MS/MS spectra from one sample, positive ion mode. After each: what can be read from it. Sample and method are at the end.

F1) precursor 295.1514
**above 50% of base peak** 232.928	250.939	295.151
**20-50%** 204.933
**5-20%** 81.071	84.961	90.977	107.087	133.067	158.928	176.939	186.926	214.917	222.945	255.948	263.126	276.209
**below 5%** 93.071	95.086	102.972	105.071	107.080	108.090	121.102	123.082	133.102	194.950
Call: Ion C14H24NaO5+, likely [M+Na]+ of C14H24O5; structure open. Much of the strong signal is not assigned to this ion. Retention time: 267 s.

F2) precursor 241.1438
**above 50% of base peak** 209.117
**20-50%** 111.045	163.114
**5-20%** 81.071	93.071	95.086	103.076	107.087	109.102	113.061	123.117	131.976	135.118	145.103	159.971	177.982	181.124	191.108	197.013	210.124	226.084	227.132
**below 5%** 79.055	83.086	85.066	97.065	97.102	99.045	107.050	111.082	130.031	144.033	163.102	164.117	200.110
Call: Ion C13H21O4+, likely [M+H]+ of C13H20O4; structure open. A better scan would help confirm this. Retention time: 262 s.
Fragment ions: 81.071 = C6H9+ loss of C7H12O4 | 83.086 = C6H11+ loss of C7H10O4 | 85.066 = C5H9O+ loss of C8H12O3 | 93.071 = C7H9+ loss of C6H12O4 | 95.086 = C7H11+ loss of C6H10O4 | 103.076 = C5H11O2+ loss of C8H10O2 | 107.050 = C7H7O+ loss of C6H14O3 | 107.087 = C8H11+ loss of C5H10O4 | 109.102 = C8H13+ loss of C5H8O4 | 123.117 = C9H15+ loss of C4H6O4 | 191.108 = C12H15O2+ loss of CH6O2 | 209.117 = C12H17O3+ loss of CH4O | 210.124 = C12H18O3+•

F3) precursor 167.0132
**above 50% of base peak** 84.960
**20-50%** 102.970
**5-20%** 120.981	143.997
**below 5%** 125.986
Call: Likely inorganic or metal-containing ion. Retention time: 255 s.

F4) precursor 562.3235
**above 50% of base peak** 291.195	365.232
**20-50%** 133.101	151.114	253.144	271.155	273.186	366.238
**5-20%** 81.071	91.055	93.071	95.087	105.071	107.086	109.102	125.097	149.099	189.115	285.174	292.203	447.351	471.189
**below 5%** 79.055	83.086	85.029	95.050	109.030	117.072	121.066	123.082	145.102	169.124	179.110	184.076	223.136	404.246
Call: Ion formula probably C27H48NO11+. Retention time: 254 s.
Fragment ions: 79.055 = C6H7+ | 81.071 = C6H9+ | 83.086 = C6H11+ | 85.029 = C4H5O2+ | 91.055 = C7H7+ | 93.071 = C7H9+ | 95.050 = C6H7O+ | 95.087 = C7H11+ | 105.071 = C8H9+ | 107.086 = C8H11+ | 133.101 = C10H13+ | 145.102 = C11H13+ | 184.076 = C12H10NO+ | 253.144 = C14H21O4+ | 271.155 = C14H23O5+ | 273.186 = C18H25O2+ | 291.195 = C18H27O3+ | 292.203 = C18H28O3+• | 365.232 = C21H33O5+ loss of C6H15NO6

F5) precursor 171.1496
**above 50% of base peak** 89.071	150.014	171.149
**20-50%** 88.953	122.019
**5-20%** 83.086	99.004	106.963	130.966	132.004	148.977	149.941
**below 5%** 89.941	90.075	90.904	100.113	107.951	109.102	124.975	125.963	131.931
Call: Ion formula probably C9H19N2O+. The call may need more than this one scan. Retention time: 268 s.

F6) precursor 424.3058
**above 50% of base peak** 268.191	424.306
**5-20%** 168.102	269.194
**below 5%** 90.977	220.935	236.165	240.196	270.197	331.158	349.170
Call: Tentative formulas, best first: C24H42NO5+ (61% of fragment height). If C24H42NO5+: assigned ions: 268.191 C15H26NO3+, 168.102 C9H14NO2+. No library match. Retention time: 267 s.

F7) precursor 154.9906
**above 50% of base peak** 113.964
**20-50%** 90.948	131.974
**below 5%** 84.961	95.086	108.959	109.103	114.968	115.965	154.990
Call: Likely inorganic or metal-containing ion. Retention time: 261 s.

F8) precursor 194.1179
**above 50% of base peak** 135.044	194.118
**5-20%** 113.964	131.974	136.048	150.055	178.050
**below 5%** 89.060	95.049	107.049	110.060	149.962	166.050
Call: Ion C11H16NO2+, likely [M+H]+ of C11H15NO2; structure open. Retention time: 263 s.
Fragment ions: 107.049 = C7H7O+ loss of C4H9NO | 110.060 = C6H8NO+ loss of C5H8O | 135.044 = C8H7O2+ loss of C3H9N | 150.055 = C8H8NO2+ loss of C3H8 | 194.118 = C11H16NO2+ precursor

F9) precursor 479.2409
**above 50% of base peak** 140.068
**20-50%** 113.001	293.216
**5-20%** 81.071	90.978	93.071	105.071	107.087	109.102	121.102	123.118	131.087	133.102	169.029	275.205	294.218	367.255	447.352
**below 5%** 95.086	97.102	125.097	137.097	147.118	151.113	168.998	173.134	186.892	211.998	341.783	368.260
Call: Fragments with one fitting formula: 123.118 C9H15+, 93.071 C7H9+, 81.071 C6H9+. No formula scored well. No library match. Retention time: 265 s.

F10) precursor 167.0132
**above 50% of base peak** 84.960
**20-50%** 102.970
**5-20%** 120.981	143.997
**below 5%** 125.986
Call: Likely inorganic or metal-containing ion. Retention time: 262 s.

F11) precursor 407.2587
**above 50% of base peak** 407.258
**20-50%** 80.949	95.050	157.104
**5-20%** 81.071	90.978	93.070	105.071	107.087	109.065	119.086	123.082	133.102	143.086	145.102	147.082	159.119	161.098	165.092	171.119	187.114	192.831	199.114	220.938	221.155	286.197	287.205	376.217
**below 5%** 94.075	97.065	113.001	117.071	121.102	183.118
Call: Ion formula probably C27H35O3+. Retention time: 268 s.

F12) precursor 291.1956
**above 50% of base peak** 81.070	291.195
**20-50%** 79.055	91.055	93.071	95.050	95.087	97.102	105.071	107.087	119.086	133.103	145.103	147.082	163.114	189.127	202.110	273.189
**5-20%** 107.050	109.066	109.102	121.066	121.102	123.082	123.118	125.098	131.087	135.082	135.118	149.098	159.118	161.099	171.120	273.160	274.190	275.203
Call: The ion is C18H27O3+. A better scan would help confirm this. Retention time: 259 s.

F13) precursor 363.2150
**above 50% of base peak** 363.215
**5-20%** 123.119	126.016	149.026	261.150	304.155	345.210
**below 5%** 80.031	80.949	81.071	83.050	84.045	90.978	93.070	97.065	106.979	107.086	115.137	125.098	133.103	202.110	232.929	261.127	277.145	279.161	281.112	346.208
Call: Ion formula probably C19H32NaO5+. This ion alone may not settle the call. Retention time: 259 s.

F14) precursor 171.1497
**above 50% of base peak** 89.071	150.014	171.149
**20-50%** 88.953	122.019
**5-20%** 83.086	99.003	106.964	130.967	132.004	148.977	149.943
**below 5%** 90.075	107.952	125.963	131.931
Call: Ion formula probably C9H19N2O+. The call may need more than this one scan. Much of the strong signal is not assigned to this ion. Retention time: 262 s.

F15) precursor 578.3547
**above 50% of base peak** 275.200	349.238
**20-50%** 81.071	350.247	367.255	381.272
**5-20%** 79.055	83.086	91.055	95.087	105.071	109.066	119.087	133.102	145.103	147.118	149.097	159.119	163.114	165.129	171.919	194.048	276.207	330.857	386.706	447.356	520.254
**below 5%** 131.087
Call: The ion is C28H52NO11+. Retention time: 268 s.
Fragment ions: 79.055 = C6H7+ | 81.071 = C6H9+ | 83.086 = C6H11+ | 91.055 = C7H7+ | 95.087 = C7H11+ | 105.071 = C8H9+ | 119.087 = C9H11+ | 133.102 = C10H13+ | 149.097 = C10H13O+ | 275.200 = C18H27O2+ | 350.247 = C21H34O4+•

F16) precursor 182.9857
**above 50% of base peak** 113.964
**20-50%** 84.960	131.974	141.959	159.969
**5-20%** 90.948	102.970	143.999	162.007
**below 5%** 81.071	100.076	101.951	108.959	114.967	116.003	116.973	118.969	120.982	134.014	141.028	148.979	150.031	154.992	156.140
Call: Likely inorganic or metal-containing ion. Retention time: 253 s.

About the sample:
Source: Zea mays
Instrument: Q-Exactive
Preparation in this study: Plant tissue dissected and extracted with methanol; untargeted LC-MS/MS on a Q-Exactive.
Extract: methanol
Material: corn plant tissue
Treatment: untreated control
Project: Corn-Bacillus Interaction V
Accession: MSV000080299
